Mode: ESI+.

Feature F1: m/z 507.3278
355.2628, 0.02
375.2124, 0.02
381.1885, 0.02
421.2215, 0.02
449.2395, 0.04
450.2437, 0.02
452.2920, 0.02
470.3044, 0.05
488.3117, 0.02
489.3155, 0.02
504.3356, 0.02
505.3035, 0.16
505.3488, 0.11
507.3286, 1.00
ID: Precursor loses H2O to 489.3155. Formula: undetermined. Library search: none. Observed at 5.5 min.

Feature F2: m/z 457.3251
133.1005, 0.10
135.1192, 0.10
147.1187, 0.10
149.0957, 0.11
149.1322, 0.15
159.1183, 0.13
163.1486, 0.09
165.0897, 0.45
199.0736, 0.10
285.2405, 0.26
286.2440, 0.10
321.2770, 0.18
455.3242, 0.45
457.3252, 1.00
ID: Small ions: 163.1486 C12H19+. Formula: undetermined. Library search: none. Observed at 5.6 min.

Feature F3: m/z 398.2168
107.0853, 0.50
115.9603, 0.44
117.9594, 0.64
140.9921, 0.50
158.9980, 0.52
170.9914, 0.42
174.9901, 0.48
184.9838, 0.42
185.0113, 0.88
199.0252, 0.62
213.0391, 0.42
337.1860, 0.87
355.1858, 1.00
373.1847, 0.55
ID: Best ion formula, uncertain: C20H32NO7+. Some main peaks are unassigned, so the spectrum may be mixed. Observed at 5.6 min.

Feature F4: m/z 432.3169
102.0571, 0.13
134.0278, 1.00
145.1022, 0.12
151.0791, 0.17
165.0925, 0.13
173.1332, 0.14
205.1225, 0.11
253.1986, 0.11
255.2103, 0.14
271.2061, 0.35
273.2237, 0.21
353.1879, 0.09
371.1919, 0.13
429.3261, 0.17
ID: Small ions: 173.1332 C13H17+, 145.1022 C11H13+. Formula: undetermined. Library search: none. Observed at 5.7 min.

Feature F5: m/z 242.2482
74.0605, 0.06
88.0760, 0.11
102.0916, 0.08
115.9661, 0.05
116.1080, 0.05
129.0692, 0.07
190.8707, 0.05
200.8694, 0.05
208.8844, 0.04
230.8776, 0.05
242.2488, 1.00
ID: Best ion formula, uncertain: C15H32NO+. Observed at 5.7 min.

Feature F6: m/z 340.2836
93.0685, 0.09 C7H9+
97.1010, 0.13 C7H13+
196.1690, 0.23 C12H22NO+
214.1771, 0.10
268.3003, 1.00 C18H38N+ (C2O3 lost)
269.3060, 0.29
280.2654, 0.54 C18H34NO+ (C2H4O2 lost)
281.2639, 0.09
298.2744, 0.73 C18H36NO2+ (C2H2O lost)
299.2791, 0.17
337.2077, 0.37
338.2053, 0.16
338.3173, 0.77
340.2840, 0.35 C20H38NO3+ (precursor)
ID: Best ion formula, uncertain: C20H38NO3+. Observed at 5.7 min.
Ranked candidates for C20H37NO3 [M+H]+: 2-[[(Z)-octadec-9-enyl]amino]-2-oxoacetic acid, CCCCCCCCC=CCCCCCCCCNC(=O)C(=O)O: 0.27; 2-acetamidooctadec-9-enoic acid, CCCCCCCCC=CCCCCCCC(NC(C)=O)C(=O)O: 0.07; [(Z,2S,3R)-2-acetamidohexadec-9-en-3-yl] acetate, CCCCCCC=CCCCCCC(OC(C)=O)C(C)NC(C)=O: 0.04; something else: 0.62

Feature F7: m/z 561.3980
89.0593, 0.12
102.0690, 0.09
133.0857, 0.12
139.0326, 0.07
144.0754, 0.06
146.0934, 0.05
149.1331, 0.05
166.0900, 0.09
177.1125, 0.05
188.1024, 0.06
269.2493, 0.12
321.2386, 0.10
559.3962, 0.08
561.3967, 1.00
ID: Small ions: 149.1331 C11H17+, 144.0754 C5H10N3O2+, 89.0593 C4H9O2+. Possible markers: 89.0593 (polyethylene glycol unit). Formula: undetermined. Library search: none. Observed at 5.7 min.

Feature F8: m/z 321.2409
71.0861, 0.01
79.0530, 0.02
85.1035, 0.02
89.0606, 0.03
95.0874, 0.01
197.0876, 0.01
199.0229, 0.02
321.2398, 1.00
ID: Composition C18H34NaO3+; not identified further. Another ion of the same compound would help confirm this. Observed at 5.7 min.

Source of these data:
Sample metadata: a blank or control run
